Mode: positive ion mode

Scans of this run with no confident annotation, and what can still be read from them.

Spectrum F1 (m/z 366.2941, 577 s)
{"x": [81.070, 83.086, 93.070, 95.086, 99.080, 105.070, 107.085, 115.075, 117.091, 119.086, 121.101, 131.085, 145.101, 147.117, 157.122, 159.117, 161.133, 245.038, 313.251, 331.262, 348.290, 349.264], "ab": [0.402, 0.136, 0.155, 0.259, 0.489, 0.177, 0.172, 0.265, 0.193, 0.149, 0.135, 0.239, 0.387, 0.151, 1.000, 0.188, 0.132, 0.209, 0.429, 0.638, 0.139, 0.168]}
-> Small ions: 161.133 C12H17+, 159.117 C12H15+, 147.117 C11H15+, 145.101 C11H13+, 131.085 C10H11+, 121.101 C9H13+, 119.086 C9H11+, 107.085 C8H11+, 105.070 C8H9+, 95.086 C7H11+, 93.070 C7H9+, 83.086 C6H11+, 81.070 C6H9+.

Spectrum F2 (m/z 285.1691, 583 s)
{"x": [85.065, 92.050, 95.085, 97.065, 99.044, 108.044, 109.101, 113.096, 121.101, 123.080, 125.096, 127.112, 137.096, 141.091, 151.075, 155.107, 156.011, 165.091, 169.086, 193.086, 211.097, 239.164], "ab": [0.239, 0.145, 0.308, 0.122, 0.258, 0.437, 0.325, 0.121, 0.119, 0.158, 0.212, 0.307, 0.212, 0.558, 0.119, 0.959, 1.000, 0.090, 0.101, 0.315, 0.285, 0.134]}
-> Likely formula C15H24O5 ([M+H]+, ion C15H25O5+).
Annotated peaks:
- 239.164 C14H23O3+ (loss of CH2O2)
- 211.097 C11H15O4+ (loss of C4H10O)
- 169.086 C9H13O3+ (loss of C6H12O2)
- 165.091 C10H13O2+ (loss of C5H12O3)
- 155.107 C9H15O2+ (loss of C6H10O3)
- 151.075 C9H11O2+ (loss of C6H14O3)
- 141.091 C8H13O2+ (loss of C7H12O3)
- 137.096 C9H13O+ (loss of C6H12O4)
- 127.112 C8H15O+ (loss of C7H10O4)
- 125.096 C8H13O+ (loss of C7H12O4)
- 123.080 C8H11O+ (loss of C7H14O4)
- 121.101 C9H13+ (loss of C6H12O5)
- 113.096 C7H13O+ (loss of C8H12O4)
- 109.101 C8H13+ (loss of C7H12O5)
- 99.044 C5H7O2+ (loss of C10H18O3)
- 97.065 C6H9O+ (loss of C9H16O4)
- 95.085 C7H11+ (loss of C8H14O5)
- 85.065 C5H9O+

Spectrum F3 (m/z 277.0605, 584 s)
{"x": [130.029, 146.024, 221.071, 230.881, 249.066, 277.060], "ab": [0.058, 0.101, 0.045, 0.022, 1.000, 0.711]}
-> Tentative composition C16H9N2O3+.
Annotated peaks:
- 277.060 C16H9N2O3+ (precursor)
- 249.066 C15H9N2O2+ (loss of CO)
- 221.071 C14H9N2O+ (loss of C2O2)

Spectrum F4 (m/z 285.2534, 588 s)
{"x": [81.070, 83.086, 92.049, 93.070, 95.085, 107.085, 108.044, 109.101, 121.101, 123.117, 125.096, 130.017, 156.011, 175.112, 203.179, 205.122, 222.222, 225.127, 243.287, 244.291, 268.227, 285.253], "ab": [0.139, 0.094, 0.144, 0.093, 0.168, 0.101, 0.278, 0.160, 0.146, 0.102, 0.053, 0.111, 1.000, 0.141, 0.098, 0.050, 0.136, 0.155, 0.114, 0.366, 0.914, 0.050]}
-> Mass differences fit NH3 to 268.227. Small ions: 125.096 C8H13O+, 123.117 C9H15+, 121.101 C9H13+, 109.101 C8H13+, 107.085 C8H11+, 95.085 C7H11+, 93.070 C7H9+, 83.086 C6H11+, 81.070 C6H9+.

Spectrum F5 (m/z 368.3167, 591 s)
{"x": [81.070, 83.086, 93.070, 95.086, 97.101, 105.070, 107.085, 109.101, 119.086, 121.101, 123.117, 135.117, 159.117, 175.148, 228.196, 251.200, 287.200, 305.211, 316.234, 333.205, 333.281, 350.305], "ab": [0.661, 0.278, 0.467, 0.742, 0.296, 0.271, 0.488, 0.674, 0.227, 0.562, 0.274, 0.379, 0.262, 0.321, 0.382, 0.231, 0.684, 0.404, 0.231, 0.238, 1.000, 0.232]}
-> Tentatively the lipid FA 20:1 amide of glycine (C22H41NO3, [M+H]+).
Annotated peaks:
- 350.305 C22H40NO2+ (loss of H2O)
- 333.281 C22H37O2+ (loss of H2O + NH3)
- 251.200 C16H27O2+ (loss of C6H15NO)
- 228.196 C13H26NO2+ (loss of C9H16O)
- 175.148 C13H19+ (loss of C9H23NO3)
- 159.117 C12H15+
- 135.117 C10H15+
- 123.117 C9H15+
- 121.101 C9H13+
- 119.086 C9H11+
- 109.101 C8H13+
- 107.085 C8H11+
- 105.070 C8H9+
- 97.101 C7H13+
- 95.086 C7H11+
- 93.070 C7H9+
- 83.086 C6H11+
- 81.070 C6H9+

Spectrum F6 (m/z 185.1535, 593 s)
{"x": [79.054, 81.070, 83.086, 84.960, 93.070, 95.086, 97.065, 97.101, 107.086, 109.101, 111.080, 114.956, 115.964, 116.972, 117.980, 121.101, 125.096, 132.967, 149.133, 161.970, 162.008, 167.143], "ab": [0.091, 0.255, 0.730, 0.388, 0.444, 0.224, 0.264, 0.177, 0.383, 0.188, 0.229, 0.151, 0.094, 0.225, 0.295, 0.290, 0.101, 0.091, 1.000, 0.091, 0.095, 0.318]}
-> Likely delta-Undecalactone, CCCCCCC1CCCC(=O)O1 or a close isomer (C11H20O2, [M+H]+). Likely class: Lactones.
Structure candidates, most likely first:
- 0.23 delta-Undecalactone, CCCCCCC1CCCC(=O)O1 as [M+H]+
- 0.05 3S-hydroxy-undecanoic acid, CCCCCCCCC(O)CC(=O)O as [M+H-H2O]+
- 0.05 gamma-Undecalactone, CCCCCCCC1CCC(=O)O1 as [M+H]+
- 0.04 CCCCCCC1(C)CCC(=O)O1 as [M+H]+
- 0.63 other
Annotated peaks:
- 167.143 C11H19O+ (loss of H2O)
- 149.133 C11H17+ (loss of 2 H2O)
- 125.096 C8H13O+ (loss of C3H8O)
- 121.101 C9H13+ (loss of C2H8O2)
- 111.080 C7H11O+ (loss of C4H10O)
- 109.101 C8H13+ (loss of C3H8O2)
- 107.086 C8H11+ (loss of C3H10O2)
- 97.101 C7H13+ (loss of C4H8O2)
- 97.065 C6H9O+ (loss of C5H12O)
- 95.086 C7H11+ (loss of C4H10O2)
- 93.070 C7H9+ (loss of C4H12O2)
- 83.086 C6H11+ (loss of C5H10O2)
- 81.070 C6H9+ (loss of C5H12O2)
- 79.054 C6H7+ (loss of C5H14O2)

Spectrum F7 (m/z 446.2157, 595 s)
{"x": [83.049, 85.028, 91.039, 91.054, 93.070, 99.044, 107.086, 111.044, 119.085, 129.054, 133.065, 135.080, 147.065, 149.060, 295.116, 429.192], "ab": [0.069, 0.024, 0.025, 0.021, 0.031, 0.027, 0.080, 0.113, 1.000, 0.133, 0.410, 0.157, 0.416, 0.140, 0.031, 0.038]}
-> Candidate ion formulas, none certain: C24H32NO7+ (96% of fragment height). Small ions: 119.085 C9H11+, 111.044 C6H7O2+, 107.086 C8H11+, 83.049 C5H7O+.

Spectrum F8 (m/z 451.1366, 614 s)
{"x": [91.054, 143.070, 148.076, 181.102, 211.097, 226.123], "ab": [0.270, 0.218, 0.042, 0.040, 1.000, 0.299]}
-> Small ions: 91.054 C7H7+.

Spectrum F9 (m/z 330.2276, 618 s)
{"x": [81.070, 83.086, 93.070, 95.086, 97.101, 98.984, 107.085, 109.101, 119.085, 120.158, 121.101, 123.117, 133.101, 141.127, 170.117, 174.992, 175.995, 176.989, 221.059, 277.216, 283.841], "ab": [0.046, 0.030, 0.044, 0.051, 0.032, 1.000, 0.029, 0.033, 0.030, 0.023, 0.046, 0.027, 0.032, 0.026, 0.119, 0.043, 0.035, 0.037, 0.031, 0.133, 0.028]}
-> Tentative composition C17H32NO5+. Much of the strong signal is not assigned to this ion.

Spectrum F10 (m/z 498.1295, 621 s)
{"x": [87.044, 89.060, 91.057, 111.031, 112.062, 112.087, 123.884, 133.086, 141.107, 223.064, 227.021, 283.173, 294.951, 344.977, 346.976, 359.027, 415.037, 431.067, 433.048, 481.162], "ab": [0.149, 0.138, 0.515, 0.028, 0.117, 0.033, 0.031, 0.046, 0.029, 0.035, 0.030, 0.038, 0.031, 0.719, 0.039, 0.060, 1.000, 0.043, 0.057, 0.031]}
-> Small ions: 89.060 C4H9O2+, 87.044 C4H7O2+.

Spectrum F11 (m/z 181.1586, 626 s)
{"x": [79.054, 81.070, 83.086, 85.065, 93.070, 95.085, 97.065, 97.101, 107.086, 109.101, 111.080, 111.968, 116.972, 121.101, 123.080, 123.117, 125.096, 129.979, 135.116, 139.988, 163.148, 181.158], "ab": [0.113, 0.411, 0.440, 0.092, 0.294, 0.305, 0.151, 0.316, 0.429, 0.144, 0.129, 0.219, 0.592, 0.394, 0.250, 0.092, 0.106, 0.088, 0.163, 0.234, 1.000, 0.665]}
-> Likely formula C12H22O2 ([M+H-H2O]+, ion C12H21O+). A better scan would help confirm this.
Annotated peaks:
- 181.158 C12H21O+ (precursor)
- 163.148 C12H19+ (loss of H2O)
- 135.116 C10H15+ (loss of C2H6O)
- 125.096 C8H13O+ (loss of C4H8)
- 123.117 C9H15+ (loss of C3H6O)
- 123.080 C8H11O+ (loss of C4H10)
- 121.101 C9H13+ (loss of C3H8O)
- 111.080 C7H11O+ (loss of C5H10)
- 109.101 C8H13+ (loss of C4H8O)
- 107.086 C8H11+ (loss of C4H10O)
- 97.101 C7H13+ (loss of C5H8O)
- 97.065 C6H9O+ (loss of C6H12)
- 95.085 C7H11+ (loss of C5H10O)
- 93.070 C7H9+ (loss of C5H12O)
- 85.065 C5H9O+ (loss of C7H12)
- 83.086 C6H11+ (loss of C6H10O)
- 81.070 C6H9+ (loss of C6H12O)
- 79.054 C6H7+ (loss of C6H14O)

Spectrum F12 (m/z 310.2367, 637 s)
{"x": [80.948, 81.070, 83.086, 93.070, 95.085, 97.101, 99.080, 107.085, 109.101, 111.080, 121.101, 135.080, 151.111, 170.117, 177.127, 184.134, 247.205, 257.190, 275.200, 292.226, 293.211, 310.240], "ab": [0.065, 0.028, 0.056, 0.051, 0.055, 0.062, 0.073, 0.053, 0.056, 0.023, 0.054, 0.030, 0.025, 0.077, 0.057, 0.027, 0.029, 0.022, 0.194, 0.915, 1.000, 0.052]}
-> Tentative composition C18H32NO3+. A better scan would help confirm this.
Annotated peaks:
- 310.240 C18H32NO3+ (precursor)
- 293.211 C18H29O3+ (loss of NH3)
- 292.226 C18H30NO2+ (loss of H2O)
- 275.200 C18H27O2+ (loss of H2O + NH3)
- 177.127 C12H17O+ (loss of C6H15NO2)
- 170.117 C9H16NO2+ (loss of C9H16O)
- 121.101 C9H13+ (loss of C9H19NO3)
- 109.101 C8H13+
- 107.085 C8H11+
- 99.080 C6H11O+
- 97.101 C7H13+
- 95.085 C7H11+
- 93.070 C7H9+
- 83.086 C6H11+

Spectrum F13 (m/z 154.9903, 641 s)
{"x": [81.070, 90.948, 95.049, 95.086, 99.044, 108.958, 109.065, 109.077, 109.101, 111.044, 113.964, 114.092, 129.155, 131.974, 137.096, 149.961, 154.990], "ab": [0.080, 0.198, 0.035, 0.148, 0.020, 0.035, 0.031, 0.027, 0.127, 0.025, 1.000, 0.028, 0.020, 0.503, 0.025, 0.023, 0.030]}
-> Probably not a sample metabolite as such: iron adduct ion, FeC4H7N2O+.

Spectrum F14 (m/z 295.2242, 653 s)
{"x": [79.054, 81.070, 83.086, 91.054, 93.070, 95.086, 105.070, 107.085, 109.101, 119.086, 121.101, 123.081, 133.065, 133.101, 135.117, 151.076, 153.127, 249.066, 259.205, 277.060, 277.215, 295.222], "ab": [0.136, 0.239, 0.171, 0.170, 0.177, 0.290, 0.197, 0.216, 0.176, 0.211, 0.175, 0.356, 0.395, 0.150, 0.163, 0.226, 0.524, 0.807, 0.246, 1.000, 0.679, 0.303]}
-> Small ions: 95.086 C7H11+, 93.070 C7H9+, 91.054 C7H7+, 83.086 C6H11+, 81.070 C6H9+, 79.054 C6H7+.

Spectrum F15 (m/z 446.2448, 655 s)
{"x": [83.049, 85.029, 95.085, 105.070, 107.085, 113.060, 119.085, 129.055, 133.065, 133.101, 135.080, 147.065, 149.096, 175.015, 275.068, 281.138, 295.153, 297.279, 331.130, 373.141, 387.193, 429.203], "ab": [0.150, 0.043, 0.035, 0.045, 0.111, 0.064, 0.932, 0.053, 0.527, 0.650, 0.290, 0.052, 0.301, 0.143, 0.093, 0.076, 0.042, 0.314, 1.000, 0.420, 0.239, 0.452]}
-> Small ions: 149.096 C10H13O+, 133.101 C10H13+, 129.055 C6H9O3+, 119.085 C9H11+, 107.085 C8H11+, 83.049 C5H7O+.
